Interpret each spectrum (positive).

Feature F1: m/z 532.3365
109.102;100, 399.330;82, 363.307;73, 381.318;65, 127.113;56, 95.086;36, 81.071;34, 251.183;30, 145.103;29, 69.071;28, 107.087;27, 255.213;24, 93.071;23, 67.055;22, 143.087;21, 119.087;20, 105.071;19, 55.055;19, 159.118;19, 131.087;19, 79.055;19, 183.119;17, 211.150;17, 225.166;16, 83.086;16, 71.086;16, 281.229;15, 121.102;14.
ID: Tentative composition C27H50NO7S+. Estimated probability 0.54. Retention 6.6 min.
Annotated peaks: 55.055 C4H7+; 67.055 C5H7+; 69.071 C5H9+; 71.086 C5H11+; 79.055 C6H7+; 81.071 C6H9+; 83.086 C6H11+; 93.071 C7H9+; 95.086 C7H11+; 105.071 C8H9+; 107.087 C8H11+; 109.102 C8H13+; 119.087 C9H11+; 121.102 C9H13+; 127.113 C8H15O+; 131.087 C10H11+; 143.087 C11H11+; 145.103 C11H13+; 159.118 C12H15+; 381.318 C24H45OS+ loss of C3H5NO6; 399.330 C24H47O2S+ loss of C3H3NO5

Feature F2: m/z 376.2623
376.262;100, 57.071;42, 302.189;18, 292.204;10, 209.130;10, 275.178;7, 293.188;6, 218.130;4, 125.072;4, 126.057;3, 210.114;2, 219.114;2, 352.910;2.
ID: [M+H]+ of C21H33N3O3, probably CC(C)(C)C(=O)Nc1cc(NC(=O)C(C)(C)C)cc(NC(=O)C(C)(C)C)c1. Estimated probability 0.74. Retention 6.5 min.
Chance of each structure for C21H33N3O3 [M+H]+: 74% CC(C)(C)C(=O)Nc1cc(NC(=O)C(C)(C)C)cc(NC(=O)C(C)(C)C)c1; 26% something else
Annotated peaks: 57.071 C4H9+ (piece *C(C)(C)C); 125.072 C6H9N2O+; 126.057 C6H8NO2+; 209.130 C11H17N2O2+ loss of C10H17NO; 210.114 C11H16NO3+ loss of C10H18N2; 218.130 C12H16N3O+ loss of C9H18O2; 219.114 C12H15N2O2+ loss of C9H19NO; 275.178 C16H23N2O2+ (piece *c1cc(NC(=O)C(C)(C)C)cc(NC(=O)C(C)(C)C)c1); 302.189 C17H24N3O2+ loss of C4H10O; 376.262 C21H34N3O3+ (precursor)

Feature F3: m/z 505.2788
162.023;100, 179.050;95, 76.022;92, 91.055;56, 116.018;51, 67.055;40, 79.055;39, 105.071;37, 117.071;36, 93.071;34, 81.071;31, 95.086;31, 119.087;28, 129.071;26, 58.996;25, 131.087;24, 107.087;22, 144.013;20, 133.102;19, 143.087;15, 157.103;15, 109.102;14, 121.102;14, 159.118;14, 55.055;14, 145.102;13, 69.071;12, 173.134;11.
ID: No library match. No confident formula. Low-mass fragments fit 121.102 C9H13+, 109.102 C8H13+, 107.087 C8H11+, 95.086 C7H11+, 93.071 C7H9+, 81.071 C6H9+, 79.055 C6H7+, 69.071 C5H9+, 67.055 C5H7+, 55.055 C4H7+. Retention 6.5 min.

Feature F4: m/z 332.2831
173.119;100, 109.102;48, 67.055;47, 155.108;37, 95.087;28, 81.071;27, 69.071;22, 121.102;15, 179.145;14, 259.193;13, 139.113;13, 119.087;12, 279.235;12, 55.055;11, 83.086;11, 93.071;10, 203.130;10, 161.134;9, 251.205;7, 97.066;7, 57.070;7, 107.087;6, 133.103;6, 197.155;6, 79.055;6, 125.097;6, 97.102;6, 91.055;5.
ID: Likely formula C18H34O4 ([M+NH4]+, ion C18H38NO4+). Estimated probability 0.84. Retention 6.4 min.
Annotated peaks: 55.055 C4H7+; 57.070 C4H9+; 67.055 C5H7+; 69.071 C5H9+; 79.055 C6H7+; 81.071 C6H9+; 83.086 C6H11+; 91.055 C7H7+; 93.071 C7H9+; 95.087 C7H11+; 97.066 C6H9O+; 97.102 C7H13+; 107.087 C8H11+; 109.102 C8H13+; 119.087 C9H11+; 121.102 C9H13+; 125.097 C8H13O+; 133.103 C10H13+ loss of C8H25NO4; 139.113 C9H15O+ loss of C9H23NO3; 155.108 C9H15O2+ loss of C9H23NO2; 161.134 C12H17+ loss of C6H21NO4; 173.119 C9H17O3+ loss of C9H21NO; 179.145 C12H19O+ loss of C6H19NO3; 203.130 C10H19O4+ loss of C8H19N; 259.193 C14H27O4+ loss of C4H11N; 279.235 C18H31O2+ loss of 2 H2O + NH3

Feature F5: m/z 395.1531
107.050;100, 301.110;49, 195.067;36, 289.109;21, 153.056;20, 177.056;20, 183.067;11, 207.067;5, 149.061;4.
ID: [M+H]+ of C23H22O6; best candidate, uncertain: COc1cc(O)c(Cc2ccccc2O)c(O)c1C(=O)CCc1ccc(O)cc1. Estimated probability 0.60. Retention 6.6 min.
Chance of each structure for C23H22O6 [M+H]+: 60% COc1cc(O)c(Cc2ccccc2O)c(O)c1C(=O)CCc1ccc(O)cc1; 40% something else
Annotated peaks: 107.050 C7H7O+; 149.061 C9H9O2+; 153.056 C8H9O3+; 177.056 C10H9O3+; 183.067 C9H11O4+; 195.067 C10H11O4+; 207.067 C11H11O4+ loss of C12H12O2; 289.109 C16H17O5+ loss of C7H6O; 301.110 C17H17O5+ loss of C6H6O

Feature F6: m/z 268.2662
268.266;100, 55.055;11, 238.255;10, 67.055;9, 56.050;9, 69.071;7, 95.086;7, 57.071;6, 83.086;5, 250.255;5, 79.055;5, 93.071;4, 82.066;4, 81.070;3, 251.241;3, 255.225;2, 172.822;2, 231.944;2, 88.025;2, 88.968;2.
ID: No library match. Tentative formulas, best first: C17H34NO+ (80% of fragment height). If C17H34NO+: fragment formulas: 250.255 C17H32N+, 238.255 C16H32N+, 95.086 C7H11+, 93.071 C7H9+, 83.086 C6H11+, 82.066 C5H8N+, 81.070 C6H9+, 79.055 C6H7+, 69.071 C5H9+, 67.055 C5H7+, 57.071 C4H9+, 56.050 C3H6N+, 55.055 C4H7+. Losses from the precursor: NH3 to 251.241, H2O to 250.255, CH2O to 238.255. Retention 6.5 min.

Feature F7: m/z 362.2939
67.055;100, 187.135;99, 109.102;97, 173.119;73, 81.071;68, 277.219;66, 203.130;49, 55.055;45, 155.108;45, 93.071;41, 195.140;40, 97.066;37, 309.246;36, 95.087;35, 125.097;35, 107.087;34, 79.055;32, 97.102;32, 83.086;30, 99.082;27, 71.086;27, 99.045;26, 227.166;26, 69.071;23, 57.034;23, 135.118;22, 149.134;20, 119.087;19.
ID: Likely formula C19H36O5 ([M+NH4]+, ion C19H40NO5+). Likely class: Fatty Acyls. This scan alone may not settle the call. Estimated probability 0.90. Retention 6.5 min.
Annotated peaks: 55.055 C4H7+; 57.034 C3H5O+; 67.055 C5H7+; 69.071 C5H9+; 71.086 C5H11+; 79.055 C6H7+; 81.071 C6H9+; 83.086 C6H11+; 93.071 C7H9+; 95.087 C7H11+; 97.066 C6H9O+; 97.102 C7H13+; 99.045 C5H7O2+; 99.082 C6H11O+; 107.087 C8H11+; 109.102 C8H13+; 119.087 C9H11+; 125.097 C8H13O+; 135.118 C10H15+; 149.134 C11H17+; 155.108 C9H15O2+; 173.119 C9H17O3+ loss of C10H23NO2; 187.135 C10H19O3+ loss of C9H21NO2; 195.140 C12H19O2+ loss of C7H21NO3; 203.130 C10H19O4+ loss of C9H21NO; 277.219 C18H29O2+ loss of CH11NO3; 309.246 C19H33O3+ loss of 2 H2O + NH3

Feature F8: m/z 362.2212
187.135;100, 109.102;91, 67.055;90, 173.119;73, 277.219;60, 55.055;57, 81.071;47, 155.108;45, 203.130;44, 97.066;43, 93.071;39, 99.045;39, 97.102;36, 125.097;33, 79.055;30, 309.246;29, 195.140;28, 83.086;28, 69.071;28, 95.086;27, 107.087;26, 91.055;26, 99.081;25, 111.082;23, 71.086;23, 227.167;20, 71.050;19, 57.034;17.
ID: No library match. Tentative formulas, best first: C17H32NO7+ (90% of fragment height). Low-mass fragments fit 109.102 C8H13+, 107.087 C8H11+, 97.102 C7H13+, 95.086 C7H11+, 93.071 C7H9+, 83.086 C6H11+, 81.071 C6H9+, 79.055 C6H7+, 71.086 C5H11+, 69.071 C5H9+, 67.055 C5H7+, 57.034 C3H5O+, 55.055 C4H7+. Retention 6.5 min.

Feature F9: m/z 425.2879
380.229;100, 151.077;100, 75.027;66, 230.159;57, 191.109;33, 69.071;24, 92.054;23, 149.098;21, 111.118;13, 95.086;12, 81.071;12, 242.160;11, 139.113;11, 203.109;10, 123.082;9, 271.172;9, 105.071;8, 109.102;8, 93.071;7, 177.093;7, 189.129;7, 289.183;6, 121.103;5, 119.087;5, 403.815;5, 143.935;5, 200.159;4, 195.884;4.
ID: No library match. No confident formula. Losses from the precursor: C2H7N to 380.229. Low-mass fragments fit 121.103 C9H13+, 111.118 C8H15+, 109.102 C8H13+, 95.086 C7H11+, 93.071 C7H9+, 81.071 C6H9+, 69.071 C5H9+. Retention 6.5 min.

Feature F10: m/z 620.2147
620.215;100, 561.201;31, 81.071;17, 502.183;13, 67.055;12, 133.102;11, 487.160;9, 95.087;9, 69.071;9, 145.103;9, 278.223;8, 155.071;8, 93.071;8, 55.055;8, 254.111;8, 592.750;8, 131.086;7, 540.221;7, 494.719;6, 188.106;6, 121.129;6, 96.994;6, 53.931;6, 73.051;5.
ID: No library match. Tentative formulas, best first: C33H34NO11+ (87% of fragment height). Low-mass fragments fit 95.087 C7H11+, 93.071 C7H9+, 81.071 C6H9+, 69.071 C5H9+, 67.055 C5H7+, 55.055 C4H7+. Retention 6.4 min.

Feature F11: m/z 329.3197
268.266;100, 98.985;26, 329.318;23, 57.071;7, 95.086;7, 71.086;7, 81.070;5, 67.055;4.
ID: [M+H]+ of C19H40N2O2; a weak lead is N,N-dimethyl-3-(tetradecanoylamino)propan-1-amine oxide, CCCCCCCCCCCCCC(=O)NCCC[N+](C)(C)[O-] or something close to it. This scan alone may not settle the call. Estimated probability 0.66. Retention 6.6 min.
Chance of each structure for C19H40N2O2 [M+H]+: 66% N,N-dimethyl-3-(tetradecanoylamino)propan-1-amine oxide, CCCCCCCCCCCCCC(=O)NCCC[N+](C)(C)[O-]; 34% something else
Annotated peaks: 57.071 C4H9+; 67.055 C5H7+; 71.086 C5H11+; 81.070 C6H9+; 95.086 C7H11+; 268.266 C17H34NO+ loss of C2H7NO; 329.318 C19H41N2O2+ (precursor)

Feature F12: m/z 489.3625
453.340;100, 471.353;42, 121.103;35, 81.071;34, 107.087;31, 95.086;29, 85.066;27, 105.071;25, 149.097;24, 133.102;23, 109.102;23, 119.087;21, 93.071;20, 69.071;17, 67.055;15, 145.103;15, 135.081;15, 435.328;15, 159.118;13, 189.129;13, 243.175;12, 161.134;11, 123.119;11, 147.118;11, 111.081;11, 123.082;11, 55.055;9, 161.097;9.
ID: Tentative composition C30H49O5+. This scan alone may not settle the call. Estimated probability 0.87. Retention 6.6 min.
Annotated peaks: 55.055 C4H7+; 67.055 C5H7+; 69.071 C5H9+; 81.071 C6H9+; 85.066 C5H9O+; 93.071 C7H9+; 95.086 C7H11+; 105.071 C8H9+; 107.087 C8H11+; 109.102 C8H13+; 111.081 C7H11O+; 119.087 C9H11+; 121.103 C9H13+; 123.082 C8H11O+; 123.119 C9H15+; 133.102 C10H13+; 135.081 C9H11O+; 145.103 C11H13+; 147.118 C11H15+; 149.097 C10H13O+; 159.118 C12H15+; 161.097 C11H13O+; 161.134 C12H17+; 189.129 C13H17O+; 243.175 C17H23O+; 435.328 C30H43O2+ loss of 3 H2O; 453.340 C30H45O3+ loss of 2 H2O; 471.353 C30H47O4+ loss of H2O

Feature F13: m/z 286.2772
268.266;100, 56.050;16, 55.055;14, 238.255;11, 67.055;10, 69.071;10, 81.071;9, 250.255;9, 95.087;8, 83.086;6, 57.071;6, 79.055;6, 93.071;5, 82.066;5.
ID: Likely formula C17H35NO2 ([M+H]+, ion C17H36NO2+). This scan alone may not settle the call. Estimated probability 0.82. Retention 6.5 min.
Annotated peaks: 55.055 C4H7+; 56.050 C3H6N+; 57.071 C4H9+; 67.055 C5H7+; 69.071 C5H9+; 79.055 C6H7+; 81.071 C6H9+; 82.066 C5H8N+; 83.086 C6H11+; 93.071 C7H9+ loss of C10H27NO2; 95.087 C7H11+ loss of C10H25NO2; 238.255 C16H32N+ loss of CH4O2; 250.255 C17H32N+ loss of 2 H2O; 268.266 C17H34NO+ loss of H2O

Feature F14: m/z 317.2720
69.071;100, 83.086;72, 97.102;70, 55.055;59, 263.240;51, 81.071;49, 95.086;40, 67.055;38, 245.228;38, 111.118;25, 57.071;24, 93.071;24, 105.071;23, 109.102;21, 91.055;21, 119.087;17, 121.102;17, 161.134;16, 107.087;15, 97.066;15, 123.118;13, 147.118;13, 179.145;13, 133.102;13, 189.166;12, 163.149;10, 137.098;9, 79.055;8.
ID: Tentative composition C18H37O4+. Another ion of the same compound would help confirm this. Estimated probability 0.58. Retention 6.6 min.
Annotated peaks: 55.055 C4H7+; 57.071 C4H9+; 67.055 C5H7+; 69.071 C5H9+; 79.055 C6H7+; 81.071 C6H9+; 83.086 C6H11+; 91.055 C7H7+; 93.071 C7H9+; 95.086 C7H11+; 97.066 C6H9O+; 97.102 C7H13+; 105.071 C8H9+; 107.087 C8H11+; 109.102 C8H13+; 111.118 C8H15+; 119.087 C9H11+ loss of C9H26O4; 121.102 C9H13+ loss of C9H24O4; 123.118 C9H15+ loss of C9H22O4; 133.102 C10H13+ loss of C8H24O4; 137.098 C9H13O+ loss of C9H24O3; 147.118 C11H15+ loss of C7H22O4; 161.134 C12H17+ loss of C6H20O4; 163.149 C12H19+ loss of C6H18O4; 245.228 C18H29+ loss of H8O4; 263.240 C18H31O+ loss of 3 H2O

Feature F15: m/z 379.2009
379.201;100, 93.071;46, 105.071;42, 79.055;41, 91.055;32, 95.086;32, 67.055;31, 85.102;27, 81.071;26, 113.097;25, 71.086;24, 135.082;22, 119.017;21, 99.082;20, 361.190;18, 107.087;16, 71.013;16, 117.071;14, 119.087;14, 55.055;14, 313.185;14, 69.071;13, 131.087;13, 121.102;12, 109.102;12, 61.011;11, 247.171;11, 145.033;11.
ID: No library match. Tentative formulas, best first: C17H31O9+ (95% of fragment height); C23H27N2O3+ (95% of fragment height). Losses from the precursor: H2O to 361.190. Low-mass fragments fit 121.102 C9H13+, 109.102 C8H13+, 107.087 C8H11+, 95.086 C7H11+, 93.071 C7H9+, 85.102 C6H13+, 81.071 C6H9+, 79.055 C6H7+, 71.086 C5H11+, 71.013 C3H3O2+, 69.071 C5H9+, 67.055 C5H7+, 55.055 C4H7+. Retention 6.5 min.

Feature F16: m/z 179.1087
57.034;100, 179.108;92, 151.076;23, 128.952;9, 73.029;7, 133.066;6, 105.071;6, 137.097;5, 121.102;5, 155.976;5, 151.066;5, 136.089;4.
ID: Likely formula C11H14O2 ([M+H]+, ion C11H15O2+). This scan alone may not settle the call. Estimated probability 0.82. Retention 6.4 min.
Chance of each structure for C11H14O2 [M+H]+: 16% 1-(4-ethoxyphenyl)propan-1-one, CCOc1ccc(C(=O)CC)cc1; 4% 5-phenylvaleric acid, O=C(O)CCCCc1ccccc1; 80% something else
Annotated peaks: 57.034 C3H5O+ loss of C8H10O; 73.029 C3H5O2+ loss of C8H10; 105.071 C8H9+ loss of C3H6O2; 121.102 C9H13+ loss of C2H2O2; 133.066 C9H9O+ loss of C2H6O; 137.097 C9H13O+ loss of C2H2O; 151.076 C9H11O2+ loss of C2H4; 179.108 C11H15O2+ (precursor)

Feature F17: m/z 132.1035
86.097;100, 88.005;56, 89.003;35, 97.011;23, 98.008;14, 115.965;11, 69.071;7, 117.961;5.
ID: The ion is C6H14NO2+. This scan alone may not settle the call. Much of the strong signal is not assigned to this ion. Retention 6.5 min.

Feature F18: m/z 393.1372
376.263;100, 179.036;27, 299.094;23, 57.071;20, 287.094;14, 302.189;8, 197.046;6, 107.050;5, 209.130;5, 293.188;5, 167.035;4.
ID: The ion is C23H21O6+. Much of the strong signal is not assigned to this ion. Retention 6.6 min.

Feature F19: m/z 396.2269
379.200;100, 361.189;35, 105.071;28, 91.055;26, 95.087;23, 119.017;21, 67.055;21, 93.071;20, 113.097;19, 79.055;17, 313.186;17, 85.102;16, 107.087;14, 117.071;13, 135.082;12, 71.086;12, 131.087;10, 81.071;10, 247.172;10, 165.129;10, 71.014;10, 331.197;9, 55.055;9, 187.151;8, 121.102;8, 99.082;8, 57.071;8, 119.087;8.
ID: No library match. Tentative formulas, best first: C23H30N3O3+ (95% of fragment height); C17H34NO9+ (95% of fragment height). Losses from the precursor: NH3 to 379.200, H2O + NH3 to 361.189. Low-mass fragments fit 121.102 C9H13+, 107.087 C8H11+, 95.087 C7H11+, 93.071 C7H9+, 85.102 C6H13+, 81.071 C6H9+, 79.055 C6H7+, 71.086 C5H11+, 71.014 C3H3O2+, 67.055 C5H7+, 57.071 C4H9+, 55.055 C4H7+. Retention 6.5 min.

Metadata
Organism: Mus musculus
Mass spectrometer: Q Exactive
Study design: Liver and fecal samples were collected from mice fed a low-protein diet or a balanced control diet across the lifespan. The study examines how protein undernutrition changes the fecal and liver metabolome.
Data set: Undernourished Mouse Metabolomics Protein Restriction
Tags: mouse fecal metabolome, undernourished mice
